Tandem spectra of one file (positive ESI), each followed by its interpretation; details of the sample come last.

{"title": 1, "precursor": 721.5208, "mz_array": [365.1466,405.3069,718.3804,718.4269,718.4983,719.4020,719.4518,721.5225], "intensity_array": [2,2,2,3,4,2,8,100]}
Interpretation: Tentative composition C40H74NaO9+. Another ion of the same compound would help confirm this. RT 470 s.

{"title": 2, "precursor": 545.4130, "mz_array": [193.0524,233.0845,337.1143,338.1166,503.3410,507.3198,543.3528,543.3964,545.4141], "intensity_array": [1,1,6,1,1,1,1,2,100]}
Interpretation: Tentative composition C32H58NaO5+. Another ion of the same compound would help confirm this. RT 463 s.

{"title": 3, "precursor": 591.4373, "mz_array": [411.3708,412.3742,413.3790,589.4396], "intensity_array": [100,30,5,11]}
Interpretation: Precursor loses C6H12O6 to 411.3708. Candidate ion formulas, none certain: C34H59N2O6+ (score 0.09, explains 83%). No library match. RT 479 s.

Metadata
Source: Homo sapiens
Instrument: maXis
Preparation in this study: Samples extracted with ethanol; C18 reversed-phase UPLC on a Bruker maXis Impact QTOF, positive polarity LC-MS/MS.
Method: C18 RP-UPLC maXis Impact positive mode
Material: skin swab
Clinical group: healthy late preterm infant
